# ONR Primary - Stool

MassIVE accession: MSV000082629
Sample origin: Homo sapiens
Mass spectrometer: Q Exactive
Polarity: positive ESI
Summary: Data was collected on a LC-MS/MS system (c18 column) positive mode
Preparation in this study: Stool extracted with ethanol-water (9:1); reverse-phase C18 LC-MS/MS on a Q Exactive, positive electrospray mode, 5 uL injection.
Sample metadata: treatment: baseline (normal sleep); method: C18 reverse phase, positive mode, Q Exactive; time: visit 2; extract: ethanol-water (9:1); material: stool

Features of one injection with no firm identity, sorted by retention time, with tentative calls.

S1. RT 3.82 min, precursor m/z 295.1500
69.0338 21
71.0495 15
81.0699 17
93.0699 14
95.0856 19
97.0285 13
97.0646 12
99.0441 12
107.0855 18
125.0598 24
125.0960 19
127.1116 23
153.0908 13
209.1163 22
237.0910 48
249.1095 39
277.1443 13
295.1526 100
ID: Losses from the precursor: C2H6O to 249.1095. Fragments with one fitting formula: 127.1116 C8H15O+, 125.0960 C8H13O+, 125.0598 C7H9O2+, 107.0855 C8H11+, 99.0441 C5H7O2+, 97.0646 C6H9O+, 97.0285 C5H5O2+, 95.0856 C7H11+, 93.0699 C7H9+, 81.0699 C6H9+, 71.0495 C4H7O+, 69.0338 C4H5O+.

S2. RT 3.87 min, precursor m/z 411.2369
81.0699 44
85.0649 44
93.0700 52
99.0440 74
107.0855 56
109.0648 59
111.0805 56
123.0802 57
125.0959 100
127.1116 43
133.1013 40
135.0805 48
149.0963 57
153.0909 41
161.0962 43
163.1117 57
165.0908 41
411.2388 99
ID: The ion is C22H35O7+. This scan alone may not settle the call. (p = 0.95).
Fragment ions: 411.2388 = C22H35O7+ (precursor); 165.0908 = C10H13O2+; 163.1117 = C11H15O+; 161.0962 = C11H13O+; 153.0909 = C9H13O2+; 149.0963 = C10H13O+; 135.0805 = C9H11O+; 133.1013 = C10H13+; 127.1116 = C8H15O+; 125.0959 = C8H13O+; 123.0802 = C8H11O+; 111.0805 = C7H11O+; 109.0648 = C7H9O+; 107.0855 = C8H11+; 99.0440 = C5H7O2+; 93.0700 = C7H9+; 85.0649 = C5H9O+; 81.0699 = C6H9+

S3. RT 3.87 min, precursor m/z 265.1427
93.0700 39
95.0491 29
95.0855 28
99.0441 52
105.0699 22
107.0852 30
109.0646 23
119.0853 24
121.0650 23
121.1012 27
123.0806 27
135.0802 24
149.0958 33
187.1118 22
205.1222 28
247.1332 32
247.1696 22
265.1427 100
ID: Best ion formula, uncertain: C15H21O4+. This scan alone may not settle the call. (p = 0.86).
Fragment ions: 265.1427 = C15H21O4+ (precursor); 247.1332 = C15H19O3+ loss of H2O; 205.1222 = C13H17O2+ loss of C2H4O2; 187.1118 = C13H15O+ loss of C2H6O3; 149.0958 = C10H13O+; 135.0802 = C9H11O+; 123.0806 = C8H11O+; 121.1012 = C9H13+; 121.0650 = C8H9O+; 119.0853 = C9H11+; 109.0646 = C7H9O+; 107.0852 = C8H11+; 105.0699 = C8H9+; 99.0441 = C5H7O2+; 95.0855 = C7H11+; 95.0491 = C6H7O+; 93.0700 = C7H9+
